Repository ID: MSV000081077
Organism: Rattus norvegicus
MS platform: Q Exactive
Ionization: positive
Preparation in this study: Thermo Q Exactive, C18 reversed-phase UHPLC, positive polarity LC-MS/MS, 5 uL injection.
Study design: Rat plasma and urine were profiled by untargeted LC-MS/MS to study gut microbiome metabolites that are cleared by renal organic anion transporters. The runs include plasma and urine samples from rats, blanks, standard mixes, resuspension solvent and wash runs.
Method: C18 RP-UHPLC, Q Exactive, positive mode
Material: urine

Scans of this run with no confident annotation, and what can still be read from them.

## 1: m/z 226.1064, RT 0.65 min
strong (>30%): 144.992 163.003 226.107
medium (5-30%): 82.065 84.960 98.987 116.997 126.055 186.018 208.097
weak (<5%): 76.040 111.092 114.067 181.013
Precursor loses H2O to 208.097. By mass alone: 126.055 C6H8NO2+, 82.065 C5H8N+, 76.040 C2H6NO2+.

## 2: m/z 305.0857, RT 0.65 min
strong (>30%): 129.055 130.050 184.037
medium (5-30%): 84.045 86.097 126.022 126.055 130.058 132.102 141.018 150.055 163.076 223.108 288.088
Precursor loses C6H8O6 to 129.055. By mass alone: 130.050 C5H8NO3+, 129.055 C6H9O3+, 126.055 C6H8NO2+, 86.097 C5H12N+, 84.045 C4H6NO+.

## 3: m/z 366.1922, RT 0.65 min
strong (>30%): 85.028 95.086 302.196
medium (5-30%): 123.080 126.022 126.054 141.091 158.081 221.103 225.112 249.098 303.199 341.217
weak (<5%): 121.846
By mass alone: 158.081 C7H12NO3+, 141.091 C8H13O2+, 95.086 C7H11+, 85.028 C4H5O2+. Tentative formulas, best first: C19H28NO6+ (62% of fragment height).

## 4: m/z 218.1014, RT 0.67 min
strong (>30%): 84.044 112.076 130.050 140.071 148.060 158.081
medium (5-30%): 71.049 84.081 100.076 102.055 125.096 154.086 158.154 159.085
C9H16NO5+; most likely C9H15NO5 as [M+H]+. No structure assigned. Likely class: Carboxylic acids and derivatives. Estimated probability 0.82.
Peak formulas, by exact mass: 158.081: C7H12NO3+; 154.086: C8H12NO2+; 148.060: C5H10NO4+; 140.071: C7H10NO2+; 130.050: C5H8NO3+; 125.096: C8H13O+; 112.076: C6H10NO+; 102.055: C4H8NO2+; 100.076: C5H10NO+; 84.081: C5H10N+; 84.044: C4H6NO+; 71.049: C4H7O+

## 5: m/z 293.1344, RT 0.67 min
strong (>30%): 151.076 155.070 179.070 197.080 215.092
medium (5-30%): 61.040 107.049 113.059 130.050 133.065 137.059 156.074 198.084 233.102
Tentative formulas, best first: C11H21N2O7+ (88% of fragment height). If right, neutral C11H20N2O7, [M+H]+. Assuming C11H21N2O7+: assigned ions: 233.102 C10H17O6+, 215.092 C10H15O5+, 197.080 C10H13O4+, 179.070 C10H11O3+, 155.070 C8H11O3+, 151.076 C9H11O2+, 137.059 C8H9O2+, 133.065 C9H9O+, 130.050 C5H8NO3+, 113.059 C6H9O2+, 107.049 C7H7O+.

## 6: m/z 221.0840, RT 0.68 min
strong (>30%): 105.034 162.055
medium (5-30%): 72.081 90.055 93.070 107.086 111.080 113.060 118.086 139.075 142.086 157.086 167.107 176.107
By mass alone: 157.086 C8H13O3+, 142.086 C7H12NO2+, 113.060 C6H9O2+, 111.080 C7H11O+, 107.086 C8H11+, 93.070 C7H9+.

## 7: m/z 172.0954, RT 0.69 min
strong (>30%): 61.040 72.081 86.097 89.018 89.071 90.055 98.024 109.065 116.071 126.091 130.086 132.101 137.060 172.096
C8H14NO3+; most likely C8H13NO3 as [M+H]+. No structure assigned. Estimated probability 0.82.
Peak formulas, by exact mass: 172.096: C8H14NO3+ (precursor); 137.060: C8H9O2+; 130.086: C6H12NO2+; 126.091: C7H12NO+; 116.071: C5H10NO2+; 109.065: C7H9O+; 98.024: C4H4NO2+; 90.055: C3H8NO2+; 86.097: C5H12N+; 72.081: C4H10N+

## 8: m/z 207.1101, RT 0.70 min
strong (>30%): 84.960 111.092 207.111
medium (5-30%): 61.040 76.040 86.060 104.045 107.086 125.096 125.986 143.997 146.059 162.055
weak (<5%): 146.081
Best ion formula, uncertain: C9H16N2NaO2+. This ion alone may not settle the call.

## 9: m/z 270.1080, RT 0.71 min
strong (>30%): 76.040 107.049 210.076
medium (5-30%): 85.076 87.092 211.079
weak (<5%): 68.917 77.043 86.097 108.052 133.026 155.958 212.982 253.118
Best ion formula, uncertain: C11H16N3O5+. This ion alone may not settle the call. Estimated probability 0.54.
Peak formulas, by exact mass: 210.076: C10H12NO4+; 107.049: C7H7O+; 87.092: C4H11N2+; 85.076: C4H9N2+; 76.040: C2H6NO2+

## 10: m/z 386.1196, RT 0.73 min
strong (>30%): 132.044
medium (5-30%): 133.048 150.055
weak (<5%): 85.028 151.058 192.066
Tentative formulas, best first: C15H20N3O9+ (100% of fragment height). If right, neutral C15H19N3O9, [M+H]+. Assuming C15H20N3O9+: peaks explained: 150.055 C8H8NO2+, 132.044 C8H6NO+.

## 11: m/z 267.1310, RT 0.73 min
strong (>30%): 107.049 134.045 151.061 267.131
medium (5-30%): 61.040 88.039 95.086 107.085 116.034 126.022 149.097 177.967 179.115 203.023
C11H20N2NaO4+; most likely C11H20N2O4 as [M+Na]+. No structure assigned. This ion alone may not settle the call. Estimated probability 0.78.
Peak formulas, by exact mass: 267.131: C11H20N2NaO4+ (precursor); 179.115: C8H16N2NaO+; 149.097: C10H13O+; 134.045: C4H8NO4+; 116.034: C4H6NO3+; 107.085: C8H11+; 107.049: C7H7O+; 95.086: C7H11+; 88.039: C3H6NO2+

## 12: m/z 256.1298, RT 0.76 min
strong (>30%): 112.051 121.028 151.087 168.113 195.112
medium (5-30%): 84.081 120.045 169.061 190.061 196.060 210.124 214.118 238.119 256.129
C11H18N3O4+; most likely C11H17N3O4 as [M+H]+. No structure assigned. Estimated probability 0.86.
Peak formulas, by exact mass: 256.129: C11H18N3O4+ (precursor); 238.119: C11H16N3O3+; 214.118: C9H16N3O3+; 210.124: C10H16N3O2+; 196.060: C9H10NO4+; 195.112: C10H15N2O2+; 190.061: C9H8N3O2+; 169.061: C7H9N2O3+; 168.113: C8H14N3O+; 151.087: C8H11N2O+; 121.028: C7H5O2+; 120.045: C7H6NO+; 112.051: C4H6N3O+; 84.081: C5H10N+
Possible structures for C11H17N3O4 [M+H]+ (probability): CC(=O)NC(CCCCNC(=O)CC#N)C(=O)O (in silico), p=0.13; something else, p=0.87

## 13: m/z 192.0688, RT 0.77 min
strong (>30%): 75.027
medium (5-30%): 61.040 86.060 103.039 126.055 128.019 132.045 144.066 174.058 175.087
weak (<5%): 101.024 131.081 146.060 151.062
Tentatively 4-(2-methylsulfanylethylamino)-4-oxobutanoic acid, CSCCNC(=O)CCC(=O)O (C7H13NO3S, [M+H]+). Likely class: Fatty Acyls. Estimated probability 0.59.
Peak formulas, by exact mass: 174.058: C7H12NO2S+; 144.066: C6H10NO3+; 126.055: C6H8NO2+; 103.039: C4H7O3+; 86.060: C4H8NO+; 75.027: C3H7S+
Possible structures for C7H13NO3S [M+H]+ (probability): 4-(2-methylsulfanylethylamino)-4-oxobutanoic acid, CSCCNC(=O)CCC(=O)O, p=0.59; something else, p=0.41

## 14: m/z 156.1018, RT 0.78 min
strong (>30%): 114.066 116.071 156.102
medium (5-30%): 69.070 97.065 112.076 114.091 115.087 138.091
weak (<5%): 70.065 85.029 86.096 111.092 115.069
Best ion formula, uncertain: C8H14NO2+. Estimated probability 0.78.
Peak formulas, by exact mass: 156.102: C8H14NO2+ (precursor); 138.091: C8H12NO+; 116.071: C5H10NO2+; 114.091: C6H12NO+; 112.076: C6H10NO+; 97.065: C6H9O+; 86.096: C5H12N+; 85.029: C4H5O2+; 70.065: C4H8N+; 69.070: C5H9+

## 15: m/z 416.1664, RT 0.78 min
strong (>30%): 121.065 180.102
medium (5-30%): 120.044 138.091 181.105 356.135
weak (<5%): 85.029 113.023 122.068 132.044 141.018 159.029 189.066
Tentative formulas, best first: C17H26N3O9+ (100% of fragment height). Assuming C17H26N3O9+: fragment formulas: 356.135 C16H22NO8+, 180.102 C10H14NO2+, 138.091 C8H12NO+, 121.065 C8H9O+, 120.044 C7H6NO+.

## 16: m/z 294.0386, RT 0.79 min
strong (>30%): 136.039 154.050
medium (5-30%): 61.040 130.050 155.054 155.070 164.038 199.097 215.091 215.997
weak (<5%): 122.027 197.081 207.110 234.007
By mass alone: 155.070 C8H11O3+, 154.050 C7H8NO3+, 130.050 C5H8NO3+. Tentative formulas, best first: C8H12N3O7S+ (72% of fragment height).

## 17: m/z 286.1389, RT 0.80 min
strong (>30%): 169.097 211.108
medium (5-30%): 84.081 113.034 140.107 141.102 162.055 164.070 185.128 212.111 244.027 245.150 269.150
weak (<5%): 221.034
Best ion formula, uncertain: C12H20N3O5+. This scan alone may not settle the call. Estimated probability 0.73.
Peak formulas, by exact mass: 211.108: C10H15N2O3+; 185.128: C9H17N2O2+; 169.097: C8H13N2O2+; 164.070: C9H10NO2+; 162.055: C9H8NO2+; 141.102: C7H13N2O+; 140.107: C8H14NO+; 113.034: C4H5N2O2+; 84.081: C5H10N+

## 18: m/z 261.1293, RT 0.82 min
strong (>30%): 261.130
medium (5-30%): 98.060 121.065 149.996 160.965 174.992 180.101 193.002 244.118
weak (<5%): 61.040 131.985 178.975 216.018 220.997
By mass alone: 121.065 C8H9O+.

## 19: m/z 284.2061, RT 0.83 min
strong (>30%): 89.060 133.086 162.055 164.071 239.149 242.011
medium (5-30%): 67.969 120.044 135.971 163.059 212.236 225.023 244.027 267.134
Precursor loses C2H7N to 239.149.

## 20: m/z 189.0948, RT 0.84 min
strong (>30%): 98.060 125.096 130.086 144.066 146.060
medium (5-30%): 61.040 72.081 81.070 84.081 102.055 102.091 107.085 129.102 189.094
By mass alone: 125.096 C8H13O+, 81.070 C6H9+.

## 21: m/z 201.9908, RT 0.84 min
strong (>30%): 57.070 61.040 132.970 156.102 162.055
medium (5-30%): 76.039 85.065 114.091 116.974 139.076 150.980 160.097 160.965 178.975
Reads as inorganic or metal-containing ion. This scan alone may not settle the call. Estimated probability 0.78.

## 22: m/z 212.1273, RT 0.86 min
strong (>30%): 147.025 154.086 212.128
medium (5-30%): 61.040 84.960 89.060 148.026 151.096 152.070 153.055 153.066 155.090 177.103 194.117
Precursor loses H2O to 194.117, C3H9N to 153.055. By mass alone: 154.086 C8H12NO2+, 153.066 C7H9N2O2+, 153.055 C8H9O3+, 89.060 C4H9O2+.

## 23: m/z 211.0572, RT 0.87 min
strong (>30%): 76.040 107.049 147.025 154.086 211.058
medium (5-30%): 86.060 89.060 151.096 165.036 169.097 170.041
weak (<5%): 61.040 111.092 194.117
Best ion formula, uncertain: C8H12NaO5+. This ion alone may not settle the call.

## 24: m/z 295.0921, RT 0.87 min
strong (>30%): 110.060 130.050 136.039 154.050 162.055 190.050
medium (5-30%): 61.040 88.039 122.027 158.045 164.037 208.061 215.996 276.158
C13H15N2O6+; most likely C13H14N2O6 as [M+H]+. No structure assigned. Estimated probability 0.81.
Peak formulas, by exact mass: 208.061: C10H10NO4+; 190.050: C10H8NO3+; 162.055: C9H8NO2+; 158.045: C6H8NO4+; 154.050: C7H8NO3+; 136.039: C7H6NO2+; 130.050: C5H8NO3+; 110.060: C6H8NO+; 88.039: C3H6NO2+

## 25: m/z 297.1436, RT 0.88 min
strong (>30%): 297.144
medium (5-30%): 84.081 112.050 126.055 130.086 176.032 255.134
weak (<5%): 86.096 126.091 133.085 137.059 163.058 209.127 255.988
C14H21N2O5+; most likely C14H20N2O5 as [M+H]+. No structure assigned. This scan alone may not settle the call. Estimated probability 0.89.
Peak formulas, by exact mass: 297.144: C14H21N2O5+ (precursor); 255.134: C12H19N2O4+; 137.059: C8H9O2+; 133.085: C6H13O3+; 130.086: C6H12NO2+; 126.091: C7H12NO+; 126.055: C6H8NO2+; 86.096: C5H12N+; 84.081: C5H10N+
Possible structures (probability): CC(=O)NC(CCCCn1ccc(=O)c(O)c1C)C(=O)O as [M+H]+ (in silico), p=0.06; CC(=O)NC(CCCC[n+]1cc(O)cc(CO)c1)C(=O)O as [M]+, p=0.06; CC(=O)NC(CCCCn1cc(O)c(=O)cc1C)C(=O)O as [M+H]+ (in silico), p=0.05; something else, p=0.83

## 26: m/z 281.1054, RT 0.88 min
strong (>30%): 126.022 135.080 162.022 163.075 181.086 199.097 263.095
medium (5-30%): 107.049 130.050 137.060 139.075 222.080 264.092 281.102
Precursor loses H2O to 263.095. By mass alone: 135.080 C9H11O+, 107.049 C7H7O+.

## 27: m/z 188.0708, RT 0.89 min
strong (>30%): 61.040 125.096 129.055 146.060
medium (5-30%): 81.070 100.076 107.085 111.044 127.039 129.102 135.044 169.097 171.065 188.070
Best ion formula, uncertain: C11H10NO2+. Some main peaks are unassigned, so the spectrum may be mixed.

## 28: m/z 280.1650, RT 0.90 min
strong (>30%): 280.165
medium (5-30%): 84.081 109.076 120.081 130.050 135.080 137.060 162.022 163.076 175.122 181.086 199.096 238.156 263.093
Best ion formula, uncertain: C14H22N3O3+. This scan alone may not settle the call. Estimated probability 0.70.
Peak formulas, by exact mass: 280.165: C14H22N3O3+ (precursor); 238.156: C12H20N3O2+; 199.096: C8H13N3O3+•; 181.086: C10H13O3+; 175.122: C11H15N2+; 163.076: C10H11O2+; 137.060: C8H9O2+; 135.080: C9H11O+; 130.050: C5H8NO3+; 120.081: C8H10N+; 109.076: C6H9N2+; 84.081: C5H10N+

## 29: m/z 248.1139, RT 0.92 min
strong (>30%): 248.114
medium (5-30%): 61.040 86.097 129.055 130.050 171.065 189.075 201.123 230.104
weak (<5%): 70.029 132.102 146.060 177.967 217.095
Precursor loses H2O to 230.104. By mass alone: 132.102 C6H14NO2+, 130.050 C5H8NO3+, 129.055 C6H9O3+, 86.097 C5H12N+, 70.029 C3H4NO+.
